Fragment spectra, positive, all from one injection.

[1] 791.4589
171.0651;100 "C8H11O4+"
85.0289;44 "C4H5O2+"
111.0445;28 "C6H7O2+"
83.0499;17 "C5H7O+"
381.3153;15 "C27H41O+"
127.0396;14
129.0549;13 "C6H9O3+"
253.1954;10 "C19H25+"
363.3090;9 "C20H43O5+"
271.2064;8 "C19H27O+"
231.0871;5 "C10H15O6+"
293.8035;4
629.6778;4
116.9002;4
64.9896;4
Annotation?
Tentative composition C43H67O13+. Class: Steroids and steroid derivatives. Eluted at 6.0 min.

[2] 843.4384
255.2107;100 "C19H27+"
179.0551;11 "C6H11O6+"
451.2696;11 "C25H39O7+"
133.0497;9 "C5H9O4+"
127.0393;9
85.0290;6 "C4H5O2+"
115.0755;5 "C6H11O2+"
399.3263;4 "C27H43O2+"
109.0289;3
843.4391;3 "C42H67O17+ precursor"
What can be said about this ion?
Tentative composition C42H67O17+. Eluted at 6.0 min.

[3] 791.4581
171.0651;100 "C8H11O4+"
85.0289;40 "C4H5O2+"
83.0497;21 "C5H7O+"
111.0443;20 "C6H7O2+"
381.3149;16 "C27H41O+"
129.0547;12 "C6H9O3+"
127.0391;9
363.3044;9 "C27H39+"
253.1950;7 "C19H25+"
231.0860;7 "C10H15O6+"
271.2051;4 "C19H27O+"
269.1901;4
251.1791;3
Annotation?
Tentative composition C43H67O13+. Eluted at 6.0 min.

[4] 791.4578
171.0652;100 "C8H11O4+"
85.0289;42 "C4H5O2+"
83.0497;19 "C5H7O+"
111.0443;18 "C6H7O2+"
381.3152;16 "C27H41O+"
129.0545;12 "C6H9O3+"
253.1942;9 "C19H25+"
231.0861;9 "C10H15O6+"
127.0392;8
363.3041;7 "C27H39+"
269.1886;4
271.2044;3
What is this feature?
Tentative composition C43H67O13+. Eluted at 6.0 min.

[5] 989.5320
171.0651;100 "C8H11O4+"
85.0289;37 "C4H5O2+"
381.3155;18 "C27H41O+"
111.0442;17 "C6H7O2+"
83.0497;17 "C5H7O+"
363.3043;14 "C27H39+"
129.0547;11 "C6H9O3+"
231.0863;11 "C10H15O6+"
399.3242;8 "C27H43O2+"
127.0389;7
253.1951;6 "C19H25+"
271.2060;5 "C19H27O+"
269.1891;4 "C19H25O+"
281.2257;3
157.1014;3
353.3193;3
Annotation?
Tentative composition C49H81O20+. Eluted at 6.0 min.

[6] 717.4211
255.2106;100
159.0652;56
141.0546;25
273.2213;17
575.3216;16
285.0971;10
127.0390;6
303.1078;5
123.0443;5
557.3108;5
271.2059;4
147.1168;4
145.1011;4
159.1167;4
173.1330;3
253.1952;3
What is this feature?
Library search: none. Candidate ion formulas, none certain: C40H61O11+, score 0.66. If right, neutral C40H60O11, [M+H]+. Assuming C40H61O11+: fragments: 575.3216 C32H47O9+, 557.3108 C32H45O8+, 303.1078 C13H19O8+, 285.0971 C13H17O7+, 273.2213 C19H29O+, 271.2059 C19H27O+, 255.2106 C19H27+, 159.0652 C7H11O4+, 147.1168 C11H15+, 141.0546 C7H9O3+, 123.0443 C7H7O2+. Eluted at 6.0 min.

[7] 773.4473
171.0652;100 "C8H11O4+"
85.0289;43 "C4H5O2+"
363.3047;29 "C27H39+"
83.0496;19 "C5H7O+"
111.0443;19 "C6H7O2+"
129.0547;16 "C6H9O3+"
127.0392;9
231.0858;7 "C10H15O6+"
381.3142;6 "C27H41O+"
747.2180;3
Identity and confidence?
Tentative composition C43H65O12+. Eluted at 6.0 min.

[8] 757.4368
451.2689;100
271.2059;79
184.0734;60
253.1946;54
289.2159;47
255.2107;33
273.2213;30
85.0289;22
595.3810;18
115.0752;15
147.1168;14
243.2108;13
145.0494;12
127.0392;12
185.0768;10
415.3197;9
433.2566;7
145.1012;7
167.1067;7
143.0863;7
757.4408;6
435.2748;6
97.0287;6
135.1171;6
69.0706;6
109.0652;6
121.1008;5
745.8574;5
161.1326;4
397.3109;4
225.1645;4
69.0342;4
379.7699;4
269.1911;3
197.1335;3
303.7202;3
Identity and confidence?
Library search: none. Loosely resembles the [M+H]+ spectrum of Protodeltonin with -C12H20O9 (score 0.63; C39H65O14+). No formula scored well. Low-mass fragments fit 147.1168 C11H15+, 145.1012 C11H13+, 143.0863 C11H11+, 135.1171 C10H15+, 109.0652 C7H9O+, 97.0287 C5H5O2+, 85.0289 C4H5O2+, 69.0706 C5H9+. Eluted at 6.0 min.

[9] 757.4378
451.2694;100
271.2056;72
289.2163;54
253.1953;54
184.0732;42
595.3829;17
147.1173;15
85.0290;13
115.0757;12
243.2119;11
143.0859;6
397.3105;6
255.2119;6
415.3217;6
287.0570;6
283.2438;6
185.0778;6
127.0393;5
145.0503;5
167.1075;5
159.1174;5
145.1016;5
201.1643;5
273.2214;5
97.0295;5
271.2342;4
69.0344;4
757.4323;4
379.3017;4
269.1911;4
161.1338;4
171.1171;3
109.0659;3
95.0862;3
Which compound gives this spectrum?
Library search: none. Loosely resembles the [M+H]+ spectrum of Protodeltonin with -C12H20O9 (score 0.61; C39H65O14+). Candidate ion formulas, none certain: C39H65O14+, score 0.71. If right, neutral C39H64O14, [M+H]+. Assuming C39H65O14+: main product ions: 595.3829 C33H55O9+, 451.2694 C25H39O7+, 415.3217 C27H43O3+, 397.3105 C27H41O2+, 289.2163 C19H29O2+, 283.2438 C21H31+, 273.2214 C19H29O+, 271.2056 C19H27O+, 255.2119 C19H27+, 253.1953 C19H25+, 243.2119 C18H27+, 201.1643 C15H21+, 167.1075 C10H15O2+, 159.1174 C12H15+, 147.1173 C11H15+, 145.1016 C11H13+, 145.0503 C6H9O4+, 143.0859 C11H11+, 115.0757 C6H11O2+, 85.0290 C4H5O2+. Precursor loses C6H10O5 to 595.3829. Eluted at 6.0 min.

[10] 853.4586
255.2106;100 "C19H27+"
547.2905;47 "C30H43O9+"
131.0339;38 "C5H7O4+"
273.2214;36 "C19H29O+"
113.0237;16 "C5H5O3+"
257.0651;9 "C11H13O7+"
271.2056;7 "C19H27O+"
127.0391;7
529.2790;6 "C30H41O8+"
275.0768;6 "C11H15O8+"
115.0757;6 "C6H11O2+"
253.1950;6 "C19H25+"
97.0652;5 "C6H9O+"
147.1168;4 "C11H15+"
97.0287;4
109.0289;4
399.3277;4
259.1174;4
85.0291;3
159.1169;3
417.3364;3
Best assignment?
Tentative composition C44H69O16+. Eluted at 6.0 min.

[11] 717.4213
255.2105;100 "C19H27+"
159.0650;49 "C7H11O4+"
141.0547;23 "C7H9O3+"
273.2216;20 "C19H29O+"
575.3234;19 "C32H47O9+"
285.0973;10 "C13H17O7+"
127.0392;6
363.3062;5 "C27H39+"
362.9563;5
321.2871;4
80.9051;4
87.0214;4
Annotation?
Tentative composition C40H61O11+. Another ion of the same compound would help confirm this. Eluted at 6.0 min.

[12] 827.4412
255.2107;100 "C19H27+"
273.2218;40 "C19H29O+"
417.3353;29 "C27H45O3+"
521.2742;27 "C28H41O9+"
399.3245;16 "C27H43O2+"
127.0393;15
381.3141;13 "C27H41O+"
215.1789;11 "C16H23+"
125.0961;10 "C8H13O+"
665.3884;8 "C36H57O11+"
85.0290;8 "C4H5O2+"
109.1015;7 "C8H13+"
169.1217;7 "C10H17O2+"
747.3051;6
255.1848;6
115.0757;6 "C6H11O2+"
233.1904;6 "C16H25O+"
171.0652;6 "C8H11O4+"
105.0183;5 "C3H5O4+"
97.0289;5 "C5H5O2+"
231.0507;5 "C9H11O7+"
151.1118;5 "C10H15O+"
372.4010;5
512.9258;5
372.7803;4
271.2067;4 "C19H27O+"
69.0706;4 "C5H9+"
121.1004;4
109.0293;4
200.7998;3
What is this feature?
Ion C42H67O16+, likely [M+H]+ of C42H66O16; structure open. Eluted at 6.0 min.

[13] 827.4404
255.2106;100 "C19H27+"
273.2208;36 "C19H29O+"
521.2739;24 "C28H41O9+"
417.3340;17
399.3276;14 "C27H43O2+"
665.3928;13 "C36H57O11+"
127.0390;13
85.0291;10 "C4H5O2+"
215.1799;9 "C16H23+"
115.0756;8 "C6H11O2+"
381.3144;8 "C27H41O+"
231.0500;7 "C9H11O7+"
145.0496;7 "C6H9O4+"
125.0967;6 "C8H13O+"
147.1174;6 "C11H15+"
171.0649;6 "C8H11O4+"
97.0288;5 "C5H5O2+"
233.1918;5
159.1168;4 "C12H15+"
285.2579;4 "C21H33+"
109.1015;4
257.2263;3
173.1332;3
145.1007;3
127.1117;3
Identity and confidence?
Ion C42H67O16+, likely [M+H]+ of C42H66O16; structure open. Eluted at 6.0 min.

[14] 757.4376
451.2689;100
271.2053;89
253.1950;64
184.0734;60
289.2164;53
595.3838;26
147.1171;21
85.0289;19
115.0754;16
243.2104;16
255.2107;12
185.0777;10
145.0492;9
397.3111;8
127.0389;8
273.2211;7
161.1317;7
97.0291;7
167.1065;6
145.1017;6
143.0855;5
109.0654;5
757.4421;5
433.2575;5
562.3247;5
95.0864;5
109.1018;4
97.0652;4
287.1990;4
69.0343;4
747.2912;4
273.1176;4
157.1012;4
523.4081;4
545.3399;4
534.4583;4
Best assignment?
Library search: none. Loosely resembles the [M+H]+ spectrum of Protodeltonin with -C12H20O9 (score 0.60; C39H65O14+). Candidate ion formulas, none certain: C39H65O14+, score 0.71. If right, neutral C39H64O14, [M+H]+. Assuming C39H65O14+: fragments: 595.3838 C33H55O9+, 451.2689 C25H39O7+, 433.2575 C25H37O6+, 397.3111 C27H41O2+, 289.2164 C19H29O2+, 273.2211 C19H29O+, 273.1176 C9H21O9+, 271.2053 C19H27O+, 255.2107 C19H27+, 253.1950 C19H25+, 243.2104 C18H27+, 167.1065 C10H15O2+, 161.1317 C12H17+, 157.1012 C12H13+, 147.1171 C11H15+, 145.1017 C11H13+, 145.0492 C6H9O4+, 143.0855 C11H11+, 115.0754 C6H11O2+, 109.1018 C8H13+, 109.0654 C7H9O+, 97.0652 C6H9O+, 97.0291 C5H5O2+, 95.0864 C7H11+, 85.0289 C4H5O2+, 69.0343 C4H5O+. Precursor loses C6H10O5 to 595.3838. Eluted at 6.0 min.

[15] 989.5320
171.0651;100 "C8H11O4+"
85.0289;44 "C4H5O2+"
381.3150;23 "C27H41O+"
83.0497;21 "C5H7O+"
111.0444;19 "C6H7O2+"
363.3043;13 "C27H39+"
129.0547;12 "C6H9O3+"
231.0863;12 "C10H15O6+"
399.3256;8 "C27H43O2+"
127.0390;7
253.1949;7 "C19H25+"
271.2055;7 "C19H27O+"
269.1901;4
281.2256;3
What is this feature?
Tentative composition C49H81O20+. Eluted at 6.0 min.

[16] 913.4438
255.2106;100 "C19H27+"
521.2739;30 "C28H41O9+"
273.2216;18 "C19H29O+"
127.0397;14
231.0516;9
115.0758;8 "C6H11O2+"
589.3899;6 "C38H53O5+"
85.0293;6 "C4H5O2+"
297.6938;5
270.1201;5
134.1233;5
96.9456;4
103.0398;4 "C4H7O3+"
Identity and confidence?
Tentative composition C45H69O19+. Another ion of the same compound would help confirm this. Eluted at 6.0 min.

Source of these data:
Organism or sample type: Cordyline fruticosa
Mass spectrometer: Orbitrap Fusion
Study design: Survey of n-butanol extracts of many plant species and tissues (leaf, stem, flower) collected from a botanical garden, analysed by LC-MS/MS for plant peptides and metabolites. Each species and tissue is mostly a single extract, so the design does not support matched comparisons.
Setting: botanical garden, adult live plants
Material: leaf
Project: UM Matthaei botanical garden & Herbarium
